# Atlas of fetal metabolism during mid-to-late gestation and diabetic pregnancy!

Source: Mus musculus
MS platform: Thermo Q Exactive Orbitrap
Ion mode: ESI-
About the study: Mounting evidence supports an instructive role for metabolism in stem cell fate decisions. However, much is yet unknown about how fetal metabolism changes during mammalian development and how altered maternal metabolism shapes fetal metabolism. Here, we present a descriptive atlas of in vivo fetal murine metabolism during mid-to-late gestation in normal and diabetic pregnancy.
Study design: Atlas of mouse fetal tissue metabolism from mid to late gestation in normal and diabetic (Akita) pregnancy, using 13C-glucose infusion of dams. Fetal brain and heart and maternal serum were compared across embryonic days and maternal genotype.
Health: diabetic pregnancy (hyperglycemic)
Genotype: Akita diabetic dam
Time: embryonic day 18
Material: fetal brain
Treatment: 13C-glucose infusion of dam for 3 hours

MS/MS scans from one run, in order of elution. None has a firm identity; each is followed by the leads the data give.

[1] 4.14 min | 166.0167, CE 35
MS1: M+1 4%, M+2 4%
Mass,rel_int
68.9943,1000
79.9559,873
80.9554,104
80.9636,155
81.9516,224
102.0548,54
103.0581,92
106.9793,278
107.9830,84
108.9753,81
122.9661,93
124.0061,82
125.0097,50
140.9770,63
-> Reads as inorganic or metal-containing ion.

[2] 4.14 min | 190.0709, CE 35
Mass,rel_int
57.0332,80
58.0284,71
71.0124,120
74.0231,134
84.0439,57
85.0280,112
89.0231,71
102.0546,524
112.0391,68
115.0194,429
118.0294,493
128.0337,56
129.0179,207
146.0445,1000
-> Best ion formula, uncertain: C7H12NO5-. The spectrum may be mixed.

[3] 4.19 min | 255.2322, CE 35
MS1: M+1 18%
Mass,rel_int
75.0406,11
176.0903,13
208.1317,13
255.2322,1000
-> Best ion formula, uncertain: C16H31O2-.

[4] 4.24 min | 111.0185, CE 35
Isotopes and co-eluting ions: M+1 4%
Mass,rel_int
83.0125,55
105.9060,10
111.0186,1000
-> Reads as inorganic or metal-containing ion. This scan alone may not settle the call.

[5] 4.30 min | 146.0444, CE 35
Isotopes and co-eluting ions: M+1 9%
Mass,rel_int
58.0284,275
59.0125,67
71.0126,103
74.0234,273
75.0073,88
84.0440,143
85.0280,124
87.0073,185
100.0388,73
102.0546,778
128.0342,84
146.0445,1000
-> Losses from the precursor: H2O to 128.0342, CO2 to 102.0546, C2H5NO2 to 71.0126. No formula scored well. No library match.

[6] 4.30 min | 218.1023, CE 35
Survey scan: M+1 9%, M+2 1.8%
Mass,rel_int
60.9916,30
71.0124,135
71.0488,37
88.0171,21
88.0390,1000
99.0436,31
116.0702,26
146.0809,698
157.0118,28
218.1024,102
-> C9H17NO5, seen as [M-H]-; assigned to pantothenic acid, CC(C)(CO)C(O)C(=O)NCCC(=O)O.

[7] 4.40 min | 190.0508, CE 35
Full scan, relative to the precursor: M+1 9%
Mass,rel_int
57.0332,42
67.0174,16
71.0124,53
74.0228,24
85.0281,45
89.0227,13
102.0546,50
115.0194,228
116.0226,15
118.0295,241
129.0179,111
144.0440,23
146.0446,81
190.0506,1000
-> Best ion formula, uncertain: C10H8NO3-.
Assigned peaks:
  m/z 118.0295 C7H4NO-
  m/z 190.0506 C10H8NO3- (precursor)

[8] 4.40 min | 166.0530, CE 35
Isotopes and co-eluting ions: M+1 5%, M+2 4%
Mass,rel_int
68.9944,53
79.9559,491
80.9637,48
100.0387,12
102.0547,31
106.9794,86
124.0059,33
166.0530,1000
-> Reads as inorganic or metal-containing ion. This scan alone may not settle the call.

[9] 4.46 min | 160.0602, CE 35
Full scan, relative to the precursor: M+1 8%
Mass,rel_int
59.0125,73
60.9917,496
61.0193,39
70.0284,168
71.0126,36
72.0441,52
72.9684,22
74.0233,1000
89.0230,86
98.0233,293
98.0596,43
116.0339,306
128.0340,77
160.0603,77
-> [M-H]- of C6H11NO4, probably N-acetyl-threonine, CC(=O)NC(C(=O)O)C(C)O.

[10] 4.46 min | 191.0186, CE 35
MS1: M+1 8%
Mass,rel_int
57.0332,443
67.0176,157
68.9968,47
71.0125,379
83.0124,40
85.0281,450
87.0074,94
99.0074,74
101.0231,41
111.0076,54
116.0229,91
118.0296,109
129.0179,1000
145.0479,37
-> The ion is C6H7O7-.

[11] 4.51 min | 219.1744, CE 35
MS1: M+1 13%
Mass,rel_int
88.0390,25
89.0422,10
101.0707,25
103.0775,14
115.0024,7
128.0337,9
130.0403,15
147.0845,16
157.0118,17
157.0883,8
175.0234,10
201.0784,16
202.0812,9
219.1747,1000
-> Best ion formula, uncertain: C15H23O-. This scan alone may not settle the call.

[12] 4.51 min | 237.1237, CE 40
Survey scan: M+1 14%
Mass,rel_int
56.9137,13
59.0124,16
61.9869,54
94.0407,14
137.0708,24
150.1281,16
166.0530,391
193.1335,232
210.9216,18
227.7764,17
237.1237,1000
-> Best ion formula, uncertain: C12H17N2O3-. This scan alone may not settle the call.

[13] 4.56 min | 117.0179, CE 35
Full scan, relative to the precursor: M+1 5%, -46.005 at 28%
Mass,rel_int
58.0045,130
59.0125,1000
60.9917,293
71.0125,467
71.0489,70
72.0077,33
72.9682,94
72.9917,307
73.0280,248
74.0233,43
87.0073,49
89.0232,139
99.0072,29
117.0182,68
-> Losses from the precursor: CO to 89.0232, CO2 to 73.0280, CH2O2 to 71.0125. No formula scored well. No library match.

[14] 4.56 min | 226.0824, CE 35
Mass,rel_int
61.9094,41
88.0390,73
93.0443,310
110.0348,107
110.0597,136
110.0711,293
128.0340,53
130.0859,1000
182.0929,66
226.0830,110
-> Best ion formula, uncertain: C9H12N3O4-. This scan alone may not settle the call.

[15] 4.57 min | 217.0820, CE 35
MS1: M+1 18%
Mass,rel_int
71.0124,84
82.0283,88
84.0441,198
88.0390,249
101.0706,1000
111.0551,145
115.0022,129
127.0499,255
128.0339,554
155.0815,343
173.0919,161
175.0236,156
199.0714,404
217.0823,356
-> Best ion formula, uncertain: C8H13N2O5-. The call may need more than this one scan.

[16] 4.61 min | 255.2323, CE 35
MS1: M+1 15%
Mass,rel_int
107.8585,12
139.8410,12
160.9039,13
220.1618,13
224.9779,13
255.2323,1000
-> The ion is C16H31O2-.

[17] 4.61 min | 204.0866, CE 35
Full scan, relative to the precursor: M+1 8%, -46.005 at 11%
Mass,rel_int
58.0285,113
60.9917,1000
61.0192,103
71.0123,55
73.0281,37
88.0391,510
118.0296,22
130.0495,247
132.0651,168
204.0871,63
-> Best ion formula, uncertain: C8H14NO5-. The call may need more than this one scan.

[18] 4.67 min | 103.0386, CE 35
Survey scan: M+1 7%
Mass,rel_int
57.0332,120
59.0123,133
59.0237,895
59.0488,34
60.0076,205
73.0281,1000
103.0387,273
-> Losses from the precursor: CH2O to 73.0281, CH2O2 to 57.0332. No formula scored well. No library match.

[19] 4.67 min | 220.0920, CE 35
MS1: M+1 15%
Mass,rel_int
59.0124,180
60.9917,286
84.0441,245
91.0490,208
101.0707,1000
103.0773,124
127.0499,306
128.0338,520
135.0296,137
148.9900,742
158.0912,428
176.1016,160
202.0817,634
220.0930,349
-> Losses from the precursor: H2O to 202.0817, CO2 to 176.1016, C5H7NO3 to 91.0490. No formula scored well. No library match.

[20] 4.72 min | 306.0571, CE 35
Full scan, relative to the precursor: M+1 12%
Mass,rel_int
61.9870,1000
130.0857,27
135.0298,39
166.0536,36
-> Reads as inorganic or metal-containing ion.

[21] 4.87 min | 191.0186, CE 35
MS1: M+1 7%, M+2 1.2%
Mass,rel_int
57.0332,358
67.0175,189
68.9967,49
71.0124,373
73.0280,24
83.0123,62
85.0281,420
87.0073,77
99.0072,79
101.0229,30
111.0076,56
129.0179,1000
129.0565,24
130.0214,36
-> The ion is C6H7O7-.

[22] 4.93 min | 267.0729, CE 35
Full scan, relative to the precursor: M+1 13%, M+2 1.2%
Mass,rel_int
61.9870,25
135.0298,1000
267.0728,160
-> [M-H]- of C10H12N4O5, probably Inosine, O=c1nc[nH]c2c1ncn2C1OC(CO)C(O)C1O.
Possible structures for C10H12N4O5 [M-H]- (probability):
  Inosine, O=c1nc[nH]c2c1ncn2C1OC(CO)C(O)C1O 0.74
  Allopurinol riboside, OCC1OC(n2ncc3c(O)ncnc32)C(O)C1O 0.06
  something else 0.20
Assigned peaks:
  m/z 135.0298 C4H7O5-
  m/z 267.0728 C10H11N4O5- (precursor)

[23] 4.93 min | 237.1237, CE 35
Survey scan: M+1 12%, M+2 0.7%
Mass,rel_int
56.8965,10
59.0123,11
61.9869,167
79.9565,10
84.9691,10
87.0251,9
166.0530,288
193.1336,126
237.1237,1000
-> Best ion formula, uncertain: C12H17N2O3-. This scan alone may not settle the call.

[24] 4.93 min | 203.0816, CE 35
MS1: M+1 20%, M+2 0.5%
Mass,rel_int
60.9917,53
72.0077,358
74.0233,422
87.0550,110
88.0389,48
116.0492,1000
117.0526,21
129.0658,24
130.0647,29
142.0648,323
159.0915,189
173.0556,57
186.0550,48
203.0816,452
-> Best ion formula, uncertain: C11H11N2O2-. The call may need more than this one scan.

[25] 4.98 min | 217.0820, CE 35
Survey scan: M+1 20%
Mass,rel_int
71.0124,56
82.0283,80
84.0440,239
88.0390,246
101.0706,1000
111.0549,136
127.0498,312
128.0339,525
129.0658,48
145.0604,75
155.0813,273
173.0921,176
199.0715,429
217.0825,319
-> Losses from the precursor: H2O to 199.0715, CO2 to 173.0921, C5H7NO3 to 88.0390. No formula scored well. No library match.

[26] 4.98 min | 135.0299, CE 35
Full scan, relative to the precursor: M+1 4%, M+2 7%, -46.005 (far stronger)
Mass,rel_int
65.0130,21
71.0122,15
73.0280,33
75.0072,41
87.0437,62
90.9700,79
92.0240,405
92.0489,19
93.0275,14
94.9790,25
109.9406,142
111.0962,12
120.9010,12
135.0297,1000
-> Best ion formula, uncertain: C4H7O5-. Possibly formed in the source.

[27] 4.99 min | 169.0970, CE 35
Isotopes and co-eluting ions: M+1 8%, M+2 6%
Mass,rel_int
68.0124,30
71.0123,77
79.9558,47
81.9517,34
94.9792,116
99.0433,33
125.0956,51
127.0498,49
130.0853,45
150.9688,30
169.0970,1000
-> Best ion formula, uncertain: C8H13N2O2-. The call may need more than this one scan.

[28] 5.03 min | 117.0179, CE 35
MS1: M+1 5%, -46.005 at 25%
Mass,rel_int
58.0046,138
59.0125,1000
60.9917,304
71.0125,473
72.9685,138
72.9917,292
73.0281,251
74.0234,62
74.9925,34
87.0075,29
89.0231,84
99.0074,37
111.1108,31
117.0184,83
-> Losses from the precursor: CO2 to 73.0281, CH2O2 to 71.0125. No formula scored well. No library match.

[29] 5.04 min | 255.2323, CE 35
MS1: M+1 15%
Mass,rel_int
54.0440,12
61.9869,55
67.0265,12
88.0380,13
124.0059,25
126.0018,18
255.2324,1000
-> Best ion formula, uncertain: C16H31O2-.
